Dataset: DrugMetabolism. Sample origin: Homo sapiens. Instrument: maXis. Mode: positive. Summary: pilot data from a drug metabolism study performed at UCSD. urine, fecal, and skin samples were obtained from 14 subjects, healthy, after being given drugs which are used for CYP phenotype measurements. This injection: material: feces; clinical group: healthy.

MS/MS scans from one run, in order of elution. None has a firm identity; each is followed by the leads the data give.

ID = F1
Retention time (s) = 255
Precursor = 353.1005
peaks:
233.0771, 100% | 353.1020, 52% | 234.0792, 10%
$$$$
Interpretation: Likely formula C18H18O6 ([M+Na]+, ion C18H18NaO6+). This scan alone may not settle the call.
Structure candidates for C18H18O6 [M+Na]+, most likely first: O=C(OCCOCCOC(=O)c1ccccc1O)c1ccccc1 (in silico), p=0.18 | something else, p=0.82
Peak assignments: 233.0771 C11H14NaO4+ | 353.1020 C18H18NaO6+ (precursor)

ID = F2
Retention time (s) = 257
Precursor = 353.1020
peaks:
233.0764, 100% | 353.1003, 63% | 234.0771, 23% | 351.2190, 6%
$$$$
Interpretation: Likely formula C18H18O6 ([M+Na]+, ion C18H18NaO6+). This scan alone may not settle the call.
Structure candidates for C18H18O6 [M+Na]+, most likely first: O=C(OCCOCCOC(=O)c1ccccc1O)c1ccccc1 (in silico), p=0.12 | something else, p=0.88
Peak assignments: 233.0764 C11H14NaO4+ | 353.1003 C18H18NaO6+ (precursor)

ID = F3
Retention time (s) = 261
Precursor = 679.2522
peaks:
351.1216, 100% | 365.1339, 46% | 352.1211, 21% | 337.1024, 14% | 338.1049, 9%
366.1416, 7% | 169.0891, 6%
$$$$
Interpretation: Best ion formula, uncertain: C38H40NaO10+.

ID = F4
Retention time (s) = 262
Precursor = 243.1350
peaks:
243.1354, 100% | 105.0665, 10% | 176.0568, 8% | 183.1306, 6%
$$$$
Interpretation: [M+Na]+ of C14H20O2; best candidate, uncertain: 2-Phenylethyl hexanoate, CCCCCC(=O)OCCc1ccccc1.

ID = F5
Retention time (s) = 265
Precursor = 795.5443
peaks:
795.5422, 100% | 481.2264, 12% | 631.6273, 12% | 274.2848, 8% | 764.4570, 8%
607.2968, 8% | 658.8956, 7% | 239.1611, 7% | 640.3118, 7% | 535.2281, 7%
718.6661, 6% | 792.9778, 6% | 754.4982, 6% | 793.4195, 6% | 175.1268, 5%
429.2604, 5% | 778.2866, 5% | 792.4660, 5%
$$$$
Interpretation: Best ion formula, uncertain: C39H80NaO14+. This ion alone may not settle the call.

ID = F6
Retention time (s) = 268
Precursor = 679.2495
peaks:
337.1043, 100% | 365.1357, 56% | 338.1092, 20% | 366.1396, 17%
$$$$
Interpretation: Best ion formula, uncertain: C38H40NaO10+. This ion alone may not settle the call.

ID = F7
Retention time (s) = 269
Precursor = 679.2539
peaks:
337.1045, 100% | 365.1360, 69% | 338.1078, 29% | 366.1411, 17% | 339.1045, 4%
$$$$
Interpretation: Ranked ion formulas (unconfirmed): C33H43O15+ (92% of fragment height); C40H39O10+ (92% of fragment height).

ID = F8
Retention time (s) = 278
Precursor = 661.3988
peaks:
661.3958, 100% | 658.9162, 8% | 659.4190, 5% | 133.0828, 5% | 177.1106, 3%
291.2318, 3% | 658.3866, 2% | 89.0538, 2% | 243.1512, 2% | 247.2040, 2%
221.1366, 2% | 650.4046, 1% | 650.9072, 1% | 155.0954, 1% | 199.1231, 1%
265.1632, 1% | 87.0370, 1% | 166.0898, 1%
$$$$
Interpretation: Best ion formula, uncertain: C30H61O15+.

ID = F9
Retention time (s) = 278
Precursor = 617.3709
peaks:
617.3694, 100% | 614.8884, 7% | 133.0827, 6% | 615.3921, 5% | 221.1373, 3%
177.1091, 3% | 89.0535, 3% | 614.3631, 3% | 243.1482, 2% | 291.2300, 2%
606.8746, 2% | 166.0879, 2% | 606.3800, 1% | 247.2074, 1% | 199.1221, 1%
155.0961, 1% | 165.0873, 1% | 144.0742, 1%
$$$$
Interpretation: Best ion formula, uncertain: C28H57O14+. This scan alone may not settle the call.

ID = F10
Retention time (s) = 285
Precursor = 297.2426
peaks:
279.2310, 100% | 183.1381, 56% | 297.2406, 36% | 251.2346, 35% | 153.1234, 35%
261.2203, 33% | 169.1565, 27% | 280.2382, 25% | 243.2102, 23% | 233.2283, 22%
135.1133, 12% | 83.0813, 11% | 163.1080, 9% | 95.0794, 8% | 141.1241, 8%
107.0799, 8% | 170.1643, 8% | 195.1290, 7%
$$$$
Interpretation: Likely formula C18H32O3 ([M+H]+, ion C18H33O3+).
Peak assignments: 169.1565 C11H21O+ | 183.1381 C11H19O2+ | 243.2102 C18H27+ | 251.2346 C17H31O+ | 261.2203 C18H29O+ | 279.2310 C18H31O2+ | 297.2406 C18H33O3+ (precursor)

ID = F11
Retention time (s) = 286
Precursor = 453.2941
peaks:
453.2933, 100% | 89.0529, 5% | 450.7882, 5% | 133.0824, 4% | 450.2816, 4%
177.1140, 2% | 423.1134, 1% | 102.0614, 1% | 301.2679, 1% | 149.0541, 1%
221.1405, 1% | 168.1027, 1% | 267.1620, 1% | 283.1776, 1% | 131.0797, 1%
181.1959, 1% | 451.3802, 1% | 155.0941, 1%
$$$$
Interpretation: By mass alone: 131.0797 C5H11N2O2+.

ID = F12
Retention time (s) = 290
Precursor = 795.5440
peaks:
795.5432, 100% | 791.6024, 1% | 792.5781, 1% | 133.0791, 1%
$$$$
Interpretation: Best ion formula, uncertain: C39H80NaO14+. This ion alone may not settle the call.

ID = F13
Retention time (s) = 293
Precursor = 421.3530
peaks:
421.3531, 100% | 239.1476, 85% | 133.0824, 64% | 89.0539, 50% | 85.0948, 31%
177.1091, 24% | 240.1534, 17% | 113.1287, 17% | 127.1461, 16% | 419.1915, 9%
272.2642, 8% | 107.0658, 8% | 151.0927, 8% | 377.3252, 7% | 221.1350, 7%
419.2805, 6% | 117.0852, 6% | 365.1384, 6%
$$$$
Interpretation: Ion formula C23H49O6+; adduct and structure open. This scan alone may not settle the call. Some main peaks are unassigned, so the spectrum may be mixed.

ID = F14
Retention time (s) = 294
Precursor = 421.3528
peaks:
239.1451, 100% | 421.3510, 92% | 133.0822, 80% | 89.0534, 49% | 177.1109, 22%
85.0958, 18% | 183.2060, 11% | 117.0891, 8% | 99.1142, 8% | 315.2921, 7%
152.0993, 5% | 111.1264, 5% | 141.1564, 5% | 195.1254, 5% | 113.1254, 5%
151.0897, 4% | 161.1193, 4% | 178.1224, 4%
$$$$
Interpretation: Ion formula C23H49O6+; adduct and structure open. This scan alone may not settle the call. Some main peaks are unassigned, so the spectrum may be mixed.

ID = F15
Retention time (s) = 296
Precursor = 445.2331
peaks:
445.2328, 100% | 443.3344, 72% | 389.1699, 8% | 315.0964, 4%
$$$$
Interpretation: Best ion formula, uncertain: C20H39NaO7P+.

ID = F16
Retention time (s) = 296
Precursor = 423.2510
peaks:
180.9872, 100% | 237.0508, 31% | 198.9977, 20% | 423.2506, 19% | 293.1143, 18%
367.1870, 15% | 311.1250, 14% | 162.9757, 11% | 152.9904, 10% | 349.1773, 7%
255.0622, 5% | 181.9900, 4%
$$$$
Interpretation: [M+H]+ of C20H39O7P, probably dibutyl 2-dibutoxyphosphorylbutanedioate, CCCCOC(=O)CC(C(=O)OCCCC)P(=O)(OCCCC)OCCCC.
Structure candidates for C20H39O7P [M+H]+, most likely first: dibutyl 2-dibutoxyphosphorylbutanedioate, CCCCOC(=O)CC(C(=O)OCCCC)P(=O)(OCCCC)OCCCC, p=0.76 | something else, p=0.24
Peak assignments: 180.9872 C4H6O6P+ | 198.9977 C4H8O7P+ | 237.0508 C8H14O6P+ | 255.0622 C8H16O7P+ | 293.1143 C12H22O6P+ | 311.1250 C12H24O7P+ | 349.1773 C16H30O6P+ | 367.1870 C16H32O7P+ | 423.2506 C20H40O7P+ (precursor)

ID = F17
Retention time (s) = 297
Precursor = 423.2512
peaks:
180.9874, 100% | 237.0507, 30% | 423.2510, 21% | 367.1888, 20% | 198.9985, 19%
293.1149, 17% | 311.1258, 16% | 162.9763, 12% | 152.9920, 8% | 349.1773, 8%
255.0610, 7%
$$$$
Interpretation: [M+H]+ of C20H39O7P, probably dibutyl 2-dibutoxyphosphorylbutanedioate, CCCCOC(=O)CC(C(=O)OCCCC)P(=O)(OCCCC)OCCCC.
Structure candidates for C20H39O7P [M+H]+, most likely first: dibutyl 2-dibutoxyphosphorylbutanedioate, CCCCOC(=O)CC(C(=O)OCCCC)P(=O)(OCCCC)OCCCC, p=0.76 | something else, p=0.24
Peak assignments: 180.9874 C4H6O6P+ | 198.9985 C4H8O7P+ | 237.0507 C8H14O6P+ | 255.0610 C8H16O7P+ | 293.1149 C12H22O6P+ | 311.1258 C12H24O7P+ | 349.1773 C16H30O6P+ | 367.1888 C16H32O7P+ | 423.2510 C20H40O7P+ (precursor)

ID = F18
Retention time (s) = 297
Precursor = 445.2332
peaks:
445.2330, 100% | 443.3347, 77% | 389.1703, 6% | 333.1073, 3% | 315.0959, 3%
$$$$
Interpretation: Best ion formula, uncertain: C20H39NaO7P+.

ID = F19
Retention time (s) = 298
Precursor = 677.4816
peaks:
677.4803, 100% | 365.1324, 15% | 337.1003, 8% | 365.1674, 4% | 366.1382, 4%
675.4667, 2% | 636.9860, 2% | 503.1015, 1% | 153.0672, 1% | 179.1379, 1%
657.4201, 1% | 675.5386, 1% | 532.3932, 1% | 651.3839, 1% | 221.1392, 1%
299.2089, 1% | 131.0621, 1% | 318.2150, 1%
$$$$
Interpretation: Ion formula C34H70NaO11+; adduct and structure open. This ion alone may not settle the call.

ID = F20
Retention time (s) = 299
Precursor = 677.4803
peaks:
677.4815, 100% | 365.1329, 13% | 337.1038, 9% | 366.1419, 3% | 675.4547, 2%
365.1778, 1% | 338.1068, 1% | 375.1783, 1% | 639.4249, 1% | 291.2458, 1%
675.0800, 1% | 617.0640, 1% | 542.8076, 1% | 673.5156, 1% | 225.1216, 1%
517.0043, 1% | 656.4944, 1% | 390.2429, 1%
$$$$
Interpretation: Ion formula C34H70NaO11+; adduct and structure open. This ion alone may not settle the call.

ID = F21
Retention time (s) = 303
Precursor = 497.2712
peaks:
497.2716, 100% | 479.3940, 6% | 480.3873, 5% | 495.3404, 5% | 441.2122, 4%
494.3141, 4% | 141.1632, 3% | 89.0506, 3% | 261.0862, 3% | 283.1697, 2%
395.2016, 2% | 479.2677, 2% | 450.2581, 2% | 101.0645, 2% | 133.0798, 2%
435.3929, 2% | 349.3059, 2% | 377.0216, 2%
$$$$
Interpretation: Ion formula C24H42NaO9+; adduct and structure open. This ion alone may not settle the call.

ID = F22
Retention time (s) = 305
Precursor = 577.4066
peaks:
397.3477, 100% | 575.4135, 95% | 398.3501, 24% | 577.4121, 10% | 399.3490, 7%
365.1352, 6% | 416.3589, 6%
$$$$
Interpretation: Best ion formula, uncertain: C34H57O7+. This scan alone may not settle the call.

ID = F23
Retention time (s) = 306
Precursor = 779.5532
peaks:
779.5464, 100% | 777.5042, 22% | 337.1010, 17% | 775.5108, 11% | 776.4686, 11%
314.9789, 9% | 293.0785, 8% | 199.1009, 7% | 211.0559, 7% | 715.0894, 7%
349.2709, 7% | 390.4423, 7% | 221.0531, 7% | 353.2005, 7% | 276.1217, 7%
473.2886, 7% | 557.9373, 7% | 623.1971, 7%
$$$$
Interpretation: Best ion formula, uncertain: C39H80NaO13+. This ion alone may not settle the call.

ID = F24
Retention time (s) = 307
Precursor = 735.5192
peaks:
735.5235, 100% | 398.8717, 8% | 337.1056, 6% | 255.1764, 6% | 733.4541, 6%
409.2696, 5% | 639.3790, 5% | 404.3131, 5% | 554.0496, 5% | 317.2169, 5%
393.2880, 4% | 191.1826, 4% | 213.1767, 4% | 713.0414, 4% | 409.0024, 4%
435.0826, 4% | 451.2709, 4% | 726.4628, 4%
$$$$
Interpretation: Best ion formula, uncertain: C37H76NaO12+. This ion alone may not settle the call.

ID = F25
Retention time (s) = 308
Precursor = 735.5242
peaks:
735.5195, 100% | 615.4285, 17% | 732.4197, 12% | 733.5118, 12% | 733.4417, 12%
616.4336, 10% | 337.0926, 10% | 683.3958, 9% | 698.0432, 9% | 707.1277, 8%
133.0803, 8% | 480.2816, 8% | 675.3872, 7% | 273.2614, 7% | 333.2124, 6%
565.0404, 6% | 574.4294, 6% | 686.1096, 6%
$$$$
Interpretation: Best ion formula, uncertain: C37H76NaO12+. This ion alone may not settle the call.
